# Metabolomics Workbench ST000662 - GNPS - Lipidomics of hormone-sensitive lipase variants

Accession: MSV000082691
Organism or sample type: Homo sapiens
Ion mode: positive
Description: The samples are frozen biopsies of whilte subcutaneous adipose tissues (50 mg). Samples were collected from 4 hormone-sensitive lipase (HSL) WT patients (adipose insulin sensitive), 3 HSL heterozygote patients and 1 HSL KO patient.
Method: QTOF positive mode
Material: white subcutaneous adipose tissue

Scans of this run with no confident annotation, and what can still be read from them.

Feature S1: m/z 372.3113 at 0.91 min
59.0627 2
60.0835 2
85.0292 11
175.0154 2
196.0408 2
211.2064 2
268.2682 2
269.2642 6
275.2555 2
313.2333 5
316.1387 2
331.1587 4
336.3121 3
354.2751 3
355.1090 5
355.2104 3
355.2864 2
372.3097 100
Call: The ion is C21H42NO4+.

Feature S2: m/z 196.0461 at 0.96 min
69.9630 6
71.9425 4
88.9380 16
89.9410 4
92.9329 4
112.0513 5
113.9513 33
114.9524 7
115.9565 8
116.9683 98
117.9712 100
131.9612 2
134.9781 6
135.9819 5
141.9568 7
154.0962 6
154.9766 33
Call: Reads as inorganic or metal-containing ion.

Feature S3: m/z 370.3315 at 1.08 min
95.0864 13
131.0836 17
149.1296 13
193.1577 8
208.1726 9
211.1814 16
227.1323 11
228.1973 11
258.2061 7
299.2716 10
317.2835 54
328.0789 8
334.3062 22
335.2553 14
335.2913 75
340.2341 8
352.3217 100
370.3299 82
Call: Tentative composition C22H44NO3+. A better scan would help confirm this.

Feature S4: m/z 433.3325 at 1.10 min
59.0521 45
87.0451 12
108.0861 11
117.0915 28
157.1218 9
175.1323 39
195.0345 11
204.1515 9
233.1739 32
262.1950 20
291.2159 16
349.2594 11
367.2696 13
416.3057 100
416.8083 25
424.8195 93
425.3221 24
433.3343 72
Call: Precursor loses NH3 to 416.3057. Fragments with one fitting formula: 117.0915 C6H13O2+, 87.0451 C4H7O2+.

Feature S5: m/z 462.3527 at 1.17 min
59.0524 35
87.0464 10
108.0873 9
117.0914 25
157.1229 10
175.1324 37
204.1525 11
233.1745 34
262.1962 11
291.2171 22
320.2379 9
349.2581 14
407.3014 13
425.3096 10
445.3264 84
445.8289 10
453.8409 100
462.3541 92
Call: Precursor loses NH3 to 445.3264. Fragments with one fitting formula: 157.1229 C9H17O2+.

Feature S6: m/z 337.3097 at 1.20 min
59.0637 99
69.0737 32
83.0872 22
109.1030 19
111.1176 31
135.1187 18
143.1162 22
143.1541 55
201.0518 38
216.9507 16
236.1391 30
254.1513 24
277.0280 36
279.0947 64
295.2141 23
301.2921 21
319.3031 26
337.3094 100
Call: The ion is C22H41O2+. A better scan would help confirm this. Much of the strong signal is not assigned to this ion.

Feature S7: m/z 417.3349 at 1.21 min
81.0735 1
97.0667 6
121.1005 2 C9H13+
133.0993 2
135.1158 4
159.1158 2
177.1280 4 C12H17O+
187.1479 4 C14H19+
215.1440 2 C15H19O+
267.2004 1
269.1899 4
271.2033 2
275.2359 1 C19H31O+
372.3578 4
381.3170 18 C27H41O+ (2 H2O lost)
399.3237 16 C27H43O2+ (H2O lost)
400.2578 3
417.3366 100 C27H45O3+ (precursor)
Call: Likely formula C27H44O3 ([M+H]+, ion C27H45O3+). Likely class: Steroids and steroid derivatives. A better scan would help confirm this.
Structure candidates for C27H44O3 [M+H]+, most likely first: Secalciferol, C=C1CCC(O)CC1=CC=C1CCCC2(C)C1CCC2C(C)CCC(O)C(C)(C)O: 0.32 | epoxy-7alpha-hydroxycholesterol, CC(CCC1OC1(C)C)C1CCC2C3C(O)C=C4CC(O)CCC4(C)C3CCC12C: 0.26 | 3-hydroxy-5-cholestenoic acid, CC(CCCC(C)C1CCC2C3CC=C4CC(O)CCC4(C)C3CCC12C)C(=O)O: 0.04 | something else: 0.38

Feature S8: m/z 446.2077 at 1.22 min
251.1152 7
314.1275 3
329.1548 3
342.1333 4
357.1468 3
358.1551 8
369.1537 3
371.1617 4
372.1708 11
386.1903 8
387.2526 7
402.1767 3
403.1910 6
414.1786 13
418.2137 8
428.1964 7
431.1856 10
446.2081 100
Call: Precursor loses H2O to 428.1964, CO to 418.2137.
